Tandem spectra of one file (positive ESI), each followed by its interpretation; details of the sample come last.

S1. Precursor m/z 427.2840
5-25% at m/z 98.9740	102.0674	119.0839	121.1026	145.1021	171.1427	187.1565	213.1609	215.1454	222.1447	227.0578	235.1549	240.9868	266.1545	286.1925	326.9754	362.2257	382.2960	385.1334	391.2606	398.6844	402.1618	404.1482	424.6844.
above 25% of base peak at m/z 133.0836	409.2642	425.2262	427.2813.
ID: Mass differences fit 2 H2O to 391.2606. Best ion formula, uncertain: C27H39O4+. Much of the strong signal is not assigned to this ion. RT 304 s.

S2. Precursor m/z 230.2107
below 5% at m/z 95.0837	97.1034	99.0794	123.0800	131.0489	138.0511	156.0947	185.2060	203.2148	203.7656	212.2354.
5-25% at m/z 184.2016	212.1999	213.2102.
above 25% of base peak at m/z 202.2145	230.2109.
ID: Mass differences fit H2O to 212.1999, CO to 202.2145. Likely formula C13H27NO2 ([M+H]+, ion C13H28NO2+). This scan alone may not settle the call. RT 310 s.

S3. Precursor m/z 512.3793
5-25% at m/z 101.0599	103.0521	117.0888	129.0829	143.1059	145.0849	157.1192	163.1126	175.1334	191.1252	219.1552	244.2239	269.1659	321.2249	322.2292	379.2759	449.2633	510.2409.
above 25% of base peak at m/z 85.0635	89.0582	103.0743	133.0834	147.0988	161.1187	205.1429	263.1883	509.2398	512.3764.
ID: By mass alone: 101.0599 C5H9O2+, 89.0582 C4H9O2+. RT 315 s.

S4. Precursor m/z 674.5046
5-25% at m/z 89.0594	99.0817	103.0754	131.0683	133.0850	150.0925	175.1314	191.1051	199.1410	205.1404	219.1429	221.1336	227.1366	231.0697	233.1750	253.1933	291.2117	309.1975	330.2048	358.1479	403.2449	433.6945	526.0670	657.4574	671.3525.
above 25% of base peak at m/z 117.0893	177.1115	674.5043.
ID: Composition C33H72NO12+; not identified further. This scan alone may not settle the call. RT 315 s.

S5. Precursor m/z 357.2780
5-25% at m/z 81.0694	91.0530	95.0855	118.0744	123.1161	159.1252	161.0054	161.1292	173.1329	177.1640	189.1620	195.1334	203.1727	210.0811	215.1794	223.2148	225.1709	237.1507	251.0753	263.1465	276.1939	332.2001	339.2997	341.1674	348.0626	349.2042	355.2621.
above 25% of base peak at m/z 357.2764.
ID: Composition C24H37O2+; not identified further. This scan alone may not settle the call. RT 316 s.

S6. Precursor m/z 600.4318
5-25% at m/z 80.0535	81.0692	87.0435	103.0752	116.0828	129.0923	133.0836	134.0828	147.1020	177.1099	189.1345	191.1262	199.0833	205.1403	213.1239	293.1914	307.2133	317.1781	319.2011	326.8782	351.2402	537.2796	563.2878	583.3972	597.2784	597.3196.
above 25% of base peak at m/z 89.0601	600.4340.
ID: By mass alone: 103.0752 C5H11O2+, 89.0601 C4H9O2+, 87.0435 C4H7O2+, 81.0692 C6H9+. RT 311 s.

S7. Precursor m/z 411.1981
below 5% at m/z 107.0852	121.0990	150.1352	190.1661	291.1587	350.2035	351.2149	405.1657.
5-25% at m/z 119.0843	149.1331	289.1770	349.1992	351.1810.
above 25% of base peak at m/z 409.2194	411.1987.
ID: Composition C19H32NaO8+; not identified further. This scan alone may not settle the call. RT 311 s.

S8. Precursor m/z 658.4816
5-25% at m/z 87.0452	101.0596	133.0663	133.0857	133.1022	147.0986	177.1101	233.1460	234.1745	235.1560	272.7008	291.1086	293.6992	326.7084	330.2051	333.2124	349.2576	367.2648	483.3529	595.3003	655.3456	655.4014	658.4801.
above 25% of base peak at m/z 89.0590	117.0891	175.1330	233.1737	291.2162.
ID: By mass alone: 133.0857 C6H13O3+, 101.0596 C5H9O2+, 89.0590 C4H9O2+. RT 317 s.

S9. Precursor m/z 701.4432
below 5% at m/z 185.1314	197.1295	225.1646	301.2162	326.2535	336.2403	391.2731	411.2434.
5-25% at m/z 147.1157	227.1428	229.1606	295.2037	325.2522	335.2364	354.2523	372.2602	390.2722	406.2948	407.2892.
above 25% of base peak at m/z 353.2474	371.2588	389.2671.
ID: By mass alone: 147.1157 C11H15+. Tentative formulas, best first: C43H56F3N4O+, score 0.30. RT 309 s.

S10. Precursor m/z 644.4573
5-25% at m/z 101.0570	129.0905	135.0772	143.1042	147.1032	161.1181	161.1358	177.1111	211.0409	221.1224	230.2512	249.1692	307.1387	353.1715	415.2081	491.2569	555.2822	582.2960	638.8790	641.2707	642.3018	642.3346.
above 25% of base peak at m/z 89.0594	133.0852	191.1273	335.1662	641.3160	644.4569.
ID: Best ion formula, uncertain: C31H66NO12+. RT 310 s.

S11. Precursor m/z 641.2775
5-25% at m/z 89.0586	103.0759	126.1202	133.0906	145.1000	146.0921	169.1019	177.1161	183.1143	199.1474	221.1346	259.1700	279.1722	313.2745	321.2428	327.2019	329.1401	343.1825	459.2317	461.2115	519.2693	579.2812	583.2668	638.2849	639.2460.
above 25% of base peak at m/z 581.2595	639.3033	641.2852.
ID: Mass differences fit C6H12O6 to 461.2115. By mass alone: 145.1000 C11H13+, 89.0586 C4H9O2+. RT 316 s.

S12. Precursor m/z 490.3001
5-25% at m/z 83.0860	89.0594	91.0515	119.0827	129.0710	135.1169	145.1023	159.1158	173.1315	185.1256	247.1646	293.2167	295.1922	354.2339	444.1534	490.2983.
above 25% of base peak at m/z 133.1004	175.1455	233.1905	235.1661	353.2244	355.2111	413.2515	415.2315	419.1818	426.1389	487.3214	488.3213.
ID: Best ion formula, uncertain: C24H44NO9+. This scan alone may not settle the call. Much of the strong signal is not assigned to this ion. RT 319 s.

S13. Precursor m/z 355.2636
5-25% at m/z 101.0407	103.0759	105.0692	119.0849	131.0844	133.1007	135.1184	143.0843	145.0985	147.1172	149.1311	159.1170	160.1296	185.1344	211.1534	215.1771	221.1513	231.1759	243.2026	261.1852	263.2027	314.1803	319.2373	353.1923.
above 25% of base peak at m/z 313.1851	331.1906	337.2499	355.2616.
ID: Mass differences fit H2O to 337.2499. Composition C24H35O2+; not identified further. RT 322 s.

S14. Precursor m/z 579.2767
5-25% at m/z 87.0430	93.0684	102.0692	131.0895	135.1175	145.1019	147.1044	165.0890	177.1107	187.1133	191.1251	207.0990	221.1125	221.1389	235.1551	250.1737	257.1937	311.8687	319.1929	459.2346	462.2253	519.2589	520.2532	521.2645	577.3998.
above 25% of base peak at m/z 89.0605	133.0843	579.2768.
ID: Best ion formula, uncertain: C28H44NaO11+. This scan alone may not settle the call. RT 322 s.

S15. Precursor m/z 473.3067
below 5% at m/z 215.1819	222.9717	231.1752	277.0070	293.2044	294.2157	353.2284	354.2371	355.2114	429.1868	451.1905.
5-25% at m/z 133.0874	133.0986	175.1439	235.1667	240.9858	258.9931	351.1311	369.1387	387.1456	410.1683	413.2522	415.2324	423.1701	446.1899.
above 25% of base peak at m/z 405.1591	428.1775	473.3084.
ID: Unassigned. RT 318 s.

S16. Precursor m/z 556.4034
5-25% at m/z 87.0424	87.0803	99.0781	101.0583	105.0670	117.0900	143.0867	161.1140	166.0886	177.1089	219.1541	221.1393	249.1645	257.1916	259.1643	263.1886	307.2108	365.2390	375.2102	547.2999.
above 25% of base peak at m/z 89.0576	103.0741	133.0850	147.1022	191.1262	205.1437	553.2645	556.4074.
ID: By mass alone: 87.0803 C5H11O+, 87.0424 C4H7O2+. RT 315 s.

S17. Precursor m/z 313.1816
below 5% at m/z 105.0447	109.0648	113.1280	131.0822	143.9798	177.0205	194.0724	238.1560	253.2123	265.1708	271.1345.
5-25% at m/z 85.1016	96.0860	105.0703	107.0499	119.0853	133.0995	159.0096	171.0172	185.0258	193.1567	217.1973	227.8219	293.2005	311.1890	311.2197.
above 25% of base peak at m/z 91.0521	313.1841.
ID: By mass alone: 133.0995 C10H13+, 119.0853 C9H11+, 109.0648 C7H9O+, 85.1016 C6H13+. RT 318 s.

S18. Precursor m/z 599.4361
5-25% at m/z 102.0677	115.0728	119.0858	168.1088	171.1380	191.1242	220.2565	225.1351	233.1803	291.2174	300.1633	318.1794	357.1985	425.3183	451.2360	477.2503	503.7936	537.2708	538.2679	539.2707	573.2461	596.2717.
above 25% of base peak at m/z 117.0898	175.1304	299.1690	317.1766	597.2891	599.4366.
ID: Likely PPG (10), CC(O)COC(C)COC(C)COC(C)COC(C)COC(C)COC(C)COC(C)COC(C)COC(C)CO or a close isomer (C30H62O11, [M+H]+). RT 301 s.

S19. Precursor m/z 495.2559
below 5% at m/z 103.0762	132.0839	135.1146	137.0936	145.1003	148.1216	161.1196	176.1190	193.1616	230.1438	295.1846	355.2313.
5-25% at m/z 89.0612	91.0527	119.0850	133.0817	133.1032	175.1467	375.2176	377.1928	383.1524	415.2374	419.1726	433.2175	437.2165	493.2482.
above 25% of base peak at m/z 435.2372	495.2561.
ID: Best ion formula, uncertain: C24H40NaO9+. This scan alone may not settle the call. RT 322 s.

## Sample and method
Sample origin: Homo sapiens
Mass spectrometer: maXis
Study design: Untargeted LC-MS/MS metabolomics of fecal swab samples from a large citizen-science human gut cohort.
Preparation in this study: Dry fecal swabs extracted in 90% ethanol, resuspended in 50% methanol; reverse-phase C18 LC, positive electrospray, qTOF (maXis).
Material: feces
Extract: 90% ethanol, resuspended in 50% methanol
Project: AmericanGut3K dataset
